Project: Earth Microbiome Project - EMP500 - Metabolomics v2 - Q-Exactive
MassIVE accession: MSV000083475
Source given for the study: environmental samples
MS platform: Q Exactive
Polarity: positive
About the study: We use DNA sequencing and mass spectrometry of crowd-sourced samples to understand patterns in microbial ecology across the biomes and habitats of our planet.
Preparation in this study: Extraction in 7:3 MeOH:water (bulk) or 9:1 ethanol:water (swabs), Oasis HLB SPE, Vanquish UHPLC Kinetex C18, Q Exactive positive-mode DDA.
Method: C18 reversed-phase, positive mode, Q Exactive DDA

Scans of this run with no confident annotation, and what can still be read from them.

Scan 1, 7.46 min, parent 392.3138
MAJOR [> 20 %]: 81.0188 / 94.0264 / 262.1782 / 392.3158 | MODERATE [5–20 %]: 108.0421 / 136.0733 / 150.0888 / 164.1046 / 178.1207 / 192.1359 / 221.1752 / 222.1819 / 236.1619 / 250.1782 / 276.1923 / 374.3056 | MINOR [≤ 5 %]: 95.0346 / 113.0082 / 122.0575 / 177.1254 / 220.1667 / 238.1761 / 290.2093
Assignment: Fragments: 262.1782 C14H25NNaO2+, 94.0264 C3H5NNaO+. Ion formula probably C22H43NNaO3+.

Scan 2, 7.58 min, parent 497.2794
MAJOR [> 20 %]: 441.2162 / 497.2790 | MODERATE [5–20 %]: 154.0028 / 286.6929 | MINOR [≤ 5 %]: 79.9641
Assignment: Neutral losses: C4H8 to 441.2162. [M+Na]+ of C28H43O4P; best candidate, uncertain: bis(2,4-ditert-butylphenyl) hydrogen phosphate, CC(C)(C)c1ccc(OP(=O)(O)Oc2ccc(C(C)(C)C)cc2C(C)(C)C)c(C(C)(C)C)c1. Class: Organic phosphoric acids and derivatives. This ion alone may not settle the call.

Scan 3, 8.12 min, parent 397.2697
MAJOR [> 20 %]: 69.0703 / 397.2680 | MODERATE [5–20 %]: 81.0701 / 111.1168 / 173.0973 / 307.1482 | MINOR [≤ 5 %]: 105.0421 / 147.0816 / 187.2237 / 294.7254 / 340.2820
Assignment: Small ions: 111.1168 C8H15+, 81.0701 C6H9+, 69.0703 C5H9+. Tentative formulas, best first: C21H37N2O5+ (score 0.13, explains 54%).

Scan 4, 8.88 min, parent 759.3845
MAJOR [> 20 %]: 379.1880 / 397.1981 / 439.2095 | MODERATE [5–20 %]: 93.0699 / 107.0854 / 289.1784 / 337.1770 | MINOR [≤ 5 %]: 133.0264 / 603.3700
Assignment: Small ions: 107.0854 C8H11+, 93.0699 C7H9+.

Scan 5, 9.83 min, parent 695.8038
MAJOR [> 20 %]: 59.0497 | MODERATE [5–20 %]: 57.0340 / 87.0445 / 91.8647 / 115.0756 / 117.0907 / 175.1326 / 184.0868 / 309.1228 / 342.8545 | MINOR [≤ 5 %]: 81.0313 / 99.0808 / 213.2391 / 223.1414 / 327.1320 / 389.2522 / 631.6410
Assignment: Small ions: 117.0907 C6H13O2+, 115.0756 C6H11O2+, 87.0445 C4H7O2+, 59.0497 C3H7O+, 57.0340 C3H5O+.

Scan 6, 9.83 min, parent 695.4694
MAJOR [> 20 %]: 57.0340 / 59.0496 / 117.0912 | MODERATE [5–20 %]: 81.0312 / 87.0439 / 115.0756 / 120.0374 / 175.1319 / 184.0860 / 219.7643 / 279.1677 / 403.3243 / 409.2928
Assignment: Small ions: 117.0912 C6H13O2+, 115.0756 C6H11O2+, 87.0439 C4H7O2+, 59.0496 C3H7O+, 57.0340 C3H5O+.

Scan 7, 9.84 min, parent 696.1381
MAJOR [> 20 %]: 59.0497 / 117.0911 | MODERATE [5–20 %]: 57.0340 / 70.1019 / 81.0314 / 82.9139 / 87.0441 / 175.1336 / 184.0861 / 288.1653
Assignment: Small ions: 117.0911 C6H13O2+, 87.0441 C4H7O2+, 59.0497 C3H7O+, 57.0340 C3H5O+.

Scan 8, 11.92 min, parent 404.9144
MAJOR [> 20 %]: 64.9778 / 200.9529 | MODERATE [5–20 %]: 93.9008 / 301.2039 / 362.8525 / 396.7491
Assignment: Reads as inorganic or metal-containing ion.
